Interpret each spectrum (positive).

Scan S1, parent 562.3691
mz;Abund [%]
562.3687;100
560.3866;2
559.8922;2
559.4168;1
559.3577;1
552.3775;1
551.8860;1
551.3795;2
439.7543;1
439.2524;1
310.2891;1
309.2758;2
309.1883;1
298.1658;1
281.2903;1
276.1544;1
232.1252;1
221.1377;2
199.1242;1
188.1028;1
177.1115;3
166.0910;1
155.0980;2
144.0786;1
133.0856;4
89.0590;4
Low-mass fragments fit 133.0856 C6H13O3+, 89.0590 C4H9O2+. Possible markers: 133.0856 (polyethylene glycol unit), 89.0590 (polyethylene glycol unit). Eluted at 450 s.

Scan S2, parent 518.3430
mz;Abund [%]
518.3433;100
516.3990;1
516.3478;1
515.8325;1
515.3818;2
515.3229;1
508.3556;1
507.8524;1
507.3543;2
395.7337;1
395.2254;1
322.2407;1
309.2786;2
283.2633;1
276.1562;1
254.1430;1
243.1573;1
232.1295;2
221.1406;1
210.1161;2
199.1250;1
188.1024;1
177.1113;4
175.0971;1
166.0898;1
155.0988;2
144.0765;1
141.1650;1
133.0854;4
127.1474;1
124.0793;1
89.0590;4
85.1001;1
Low-mass fragments fit 144.0765 C5H10N3O2+, 127.1474 C9H19+, 89.0590 C4H9O2+. Possible markers: 89.0590 (polyethylene glycol unit). Eluted at 451 s.

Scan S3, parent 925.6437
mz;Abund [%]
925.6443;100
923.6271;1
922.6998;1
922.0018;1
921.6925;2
Tentative composition C46H94NaO16+. Another ion of the same compound would help confirm this. Eluted at 452 s.

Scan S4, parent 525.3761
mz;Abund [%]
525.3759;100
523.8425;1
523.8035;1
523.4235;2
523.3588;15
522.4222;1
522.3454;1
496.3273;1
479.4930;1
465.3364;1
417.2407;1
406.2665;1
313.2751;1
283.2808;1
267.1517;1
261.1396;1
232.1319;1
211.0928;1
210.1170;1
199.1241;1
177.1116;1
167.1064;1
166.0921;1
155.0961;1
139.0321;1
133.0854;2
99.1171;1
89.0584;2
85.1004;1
Tentative composition C28H54NaO7+. Eluted at 452 s.

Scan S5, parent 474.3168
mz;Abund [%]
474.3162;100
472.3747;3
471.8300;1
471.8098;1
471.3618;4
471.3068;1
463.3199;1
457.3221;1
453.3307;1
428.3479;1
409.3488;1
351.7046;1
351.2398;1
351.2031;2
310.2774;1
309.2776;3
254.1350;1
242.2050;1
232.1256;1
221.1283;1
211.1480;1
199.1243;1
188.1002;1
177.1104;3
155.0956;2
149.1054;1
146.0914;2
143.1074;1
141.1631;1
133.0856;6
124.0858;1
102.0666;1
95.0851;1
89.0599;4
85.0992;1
Low-mass fragments fit 146.0914 C5H12N3O2+, 141.1631 C10H21+, 133.0856 C6H13O3+, 95.0851 C7H11+, 89.0599 C4H9O2+. Possible markers: 133.0856 (polyethylene glycol unit), 89.0599 (polyethylene glycol unit). Eluted at 452 s.

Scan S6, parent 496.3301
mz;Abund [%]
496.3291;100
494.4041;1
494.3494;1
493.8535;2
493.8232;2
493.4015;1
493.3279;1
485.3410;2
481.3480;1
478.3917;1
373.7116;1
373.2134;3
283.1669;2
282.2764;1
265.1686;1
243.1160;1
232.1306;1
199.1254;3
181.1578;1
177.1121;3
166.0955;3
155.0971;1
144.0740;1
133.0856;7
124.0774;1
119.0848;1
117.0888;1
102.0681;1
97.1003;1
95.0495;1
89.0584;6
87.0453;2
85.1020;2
Low-mass fragments fit 133.0856 C6H13O3+, 119.0848 C9H11+, 97.1003 C7H13+, 95.0495 C6H7O+. Possible markers: 133.0856 (polyethylene glycol unit). Eluted at 453 s.

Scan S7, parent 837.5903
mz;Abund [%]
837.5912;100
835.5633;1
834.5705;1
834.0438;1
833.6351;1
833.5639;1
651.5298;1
Tentative composition C42H86NaO14+. Another ion of the same compound would help confirm this. Eluted at 454 s.

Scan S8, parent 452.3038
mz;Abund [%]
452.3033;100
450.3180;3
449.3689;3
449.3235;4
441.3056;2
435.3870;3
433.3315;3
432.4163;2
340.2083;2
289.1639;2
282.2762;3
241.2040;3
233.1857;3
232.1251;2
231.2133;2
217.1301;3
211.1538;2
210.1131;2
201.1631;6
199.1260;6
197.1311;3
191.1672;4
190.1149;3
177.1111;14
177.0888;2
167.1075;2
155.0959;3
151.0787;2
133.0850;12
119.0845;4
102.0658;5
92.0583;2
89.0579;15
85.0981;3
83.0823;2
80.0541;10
Low-mass fragments fit 102.0658 C3H8N3O+. Eluted at 454 s.
